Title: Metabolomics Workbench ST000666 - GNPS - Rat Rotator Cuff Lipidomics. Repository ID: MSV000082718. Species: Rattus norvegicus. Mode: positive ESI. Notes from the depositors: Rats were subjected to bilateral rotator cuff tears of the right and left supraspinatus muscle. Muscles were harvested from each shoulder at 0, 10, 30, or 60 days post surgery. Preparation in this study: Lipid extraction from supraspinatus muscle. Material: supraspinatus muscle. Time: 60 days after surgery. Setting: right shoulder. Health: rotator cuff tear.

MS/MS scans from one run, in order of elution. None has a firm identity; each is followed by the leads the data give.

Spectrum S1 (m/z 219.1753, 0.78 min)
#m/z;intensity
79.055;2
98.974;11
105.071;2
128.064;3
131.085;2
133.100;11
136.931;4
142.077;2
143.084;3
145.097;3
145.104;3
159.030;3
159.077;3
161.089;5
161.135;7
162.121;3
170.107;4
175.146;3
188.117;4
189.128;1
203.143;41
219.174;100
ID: Low-mass fragments fit 133.100 C10H13+, 105.071 C8H9+.

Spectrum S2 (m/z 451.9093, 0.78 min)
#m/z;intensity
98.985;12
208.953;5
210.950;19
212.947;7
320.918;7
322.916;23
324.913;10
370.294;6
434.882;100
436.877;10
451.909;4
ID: Likely inorganic or metal-containing ion. (p = 0.80)

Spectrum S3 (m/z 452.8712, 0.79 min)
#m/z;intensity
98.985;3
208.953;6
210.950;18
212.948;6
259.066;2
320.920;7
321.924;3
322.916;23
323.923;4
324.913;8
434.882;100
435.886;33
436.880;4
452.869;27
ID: Likely inorganic or metal-containing ion. (p = 0.65)

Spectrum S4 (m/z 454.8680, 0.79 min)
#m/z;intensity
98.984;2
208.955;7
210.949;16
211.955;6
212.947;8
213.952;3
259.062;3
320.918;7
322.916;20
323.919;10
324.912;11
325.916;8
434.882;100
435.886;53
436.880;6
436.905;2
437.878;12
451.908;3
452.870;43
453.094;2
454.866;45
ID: Likely inorganic or metal-containing ion. (p = 0.65)

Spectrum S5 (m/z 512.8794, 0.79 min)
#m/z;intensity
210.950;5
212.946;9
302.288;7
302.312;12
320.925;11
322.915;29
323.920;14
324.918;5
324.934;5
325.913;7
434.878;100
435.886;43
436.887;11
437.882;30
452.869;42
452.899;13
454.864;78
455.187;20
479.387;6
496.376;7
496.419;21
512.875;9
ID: Likely inorganic or metal-containing ion. (p = 0.65)

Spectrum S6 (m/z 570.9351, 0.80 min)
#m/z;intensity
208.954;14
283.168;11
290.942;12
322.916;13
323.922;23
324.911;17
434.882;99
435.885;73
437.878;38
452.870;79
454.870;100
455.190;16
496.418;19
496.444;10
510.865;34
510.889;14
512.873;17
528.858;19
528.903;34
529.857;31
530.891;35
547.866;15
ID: Likely inorganic or metal-containing ion. (p = 0.65)

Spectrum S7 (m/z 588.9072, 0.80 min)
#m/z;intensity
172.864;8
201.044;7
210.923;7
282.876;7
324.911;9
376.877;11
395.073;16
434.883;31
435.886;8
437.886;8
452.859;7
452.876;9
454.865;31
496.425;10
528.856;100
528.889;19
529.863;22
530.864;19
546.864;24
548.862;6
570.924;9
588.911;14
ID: Likely inorganic or metal-containing ion. (p = 0.65)

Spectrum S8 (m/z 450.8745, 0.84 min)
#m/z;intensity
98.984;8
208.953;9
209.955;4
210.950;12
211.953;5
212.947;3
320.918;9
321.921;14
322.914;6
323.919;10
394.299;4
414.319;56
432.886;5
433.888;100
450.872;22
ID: Likely inorganic or metal-containing ion. (p = 0.80)

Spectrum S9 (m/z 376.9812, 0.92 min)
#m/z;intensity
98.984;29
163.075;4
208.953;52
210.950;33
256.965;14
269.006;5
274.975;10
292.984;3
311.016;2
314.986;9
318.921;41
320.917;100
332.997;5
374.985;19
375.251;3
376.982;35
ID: Likely inorganic or metal-containing ion. (p = 0.80)

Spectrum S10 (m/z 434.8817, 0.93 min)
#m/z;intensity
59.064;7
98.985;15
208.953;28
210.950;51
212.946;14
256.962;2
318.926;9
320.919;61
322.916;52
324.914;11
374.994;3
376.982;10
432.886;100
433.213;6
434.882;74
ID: Likely inorganic or metal-containing ion. (p = 0.80)

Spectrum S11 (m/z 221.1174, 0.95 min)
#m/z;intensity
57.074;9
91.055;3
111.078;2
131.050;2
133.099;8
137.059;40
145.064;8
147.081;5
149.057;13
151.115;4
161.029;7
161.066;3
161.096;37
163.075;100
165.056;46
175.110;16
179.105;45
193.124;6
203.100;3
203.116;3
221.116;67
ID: Ion C13H17O3+, likely [M+H]+ of C13H16O3; structure open. A better scan would help confirm this. (p = 0.87).
Assigned peaks: m/z 137.059 C8H9O2+ (loss of C5H8O); m/z 145.064 C10H9O+ (loss of C3H8O2); m/z 147.081 C10H11O+ (loss of C3H6O2); m/z 161.096 C11H13O+ (loss of C2H4O2); m/z 163.075 C10H11O2+ (loss of C3H6O); m/z 221.116 C13H17O3+ precursor

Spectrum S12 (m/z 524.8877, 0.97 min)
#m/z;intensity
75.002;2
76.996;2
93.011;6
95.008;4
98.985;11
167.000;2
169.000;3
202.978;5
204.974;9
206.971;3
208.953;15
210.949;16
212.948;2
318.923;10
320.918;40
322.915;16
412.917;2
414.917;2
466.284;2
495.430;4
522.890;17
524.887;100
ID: Likely inorganic or metal-containing ion. (p = 0.80)

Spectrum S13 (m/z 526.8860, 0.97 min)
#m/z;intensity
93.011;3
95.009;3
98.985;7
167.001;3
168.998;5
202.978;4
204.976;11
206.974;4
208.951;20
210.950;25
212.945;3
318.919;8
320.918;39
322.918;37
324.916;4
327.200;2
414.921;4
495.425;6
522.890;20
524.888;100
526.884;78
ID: Likely inorganic or metal-containing ion. (p = 0.65)

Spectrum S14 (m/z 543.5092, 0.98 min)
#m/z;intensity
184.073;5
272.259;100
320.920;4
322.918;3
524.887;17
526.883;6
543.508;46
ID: Best ion formula, uncertain: C32H67N2O4+. (p = 0.67).
Assigned peaks: m/z 272.259 C16H34NO2+; m/z 543.508 C32H67N2O4+ precursor

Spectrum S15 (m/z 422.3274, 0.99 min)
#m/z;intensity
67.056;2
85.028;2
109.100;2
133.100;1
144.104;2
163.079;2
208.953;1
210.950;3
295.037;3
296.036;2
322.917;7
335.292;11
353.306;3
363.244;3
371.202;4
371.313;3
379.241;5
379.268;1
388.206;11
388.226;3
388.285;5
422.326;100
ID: Low-mass fragments fit 85.028 C4H5O2+.
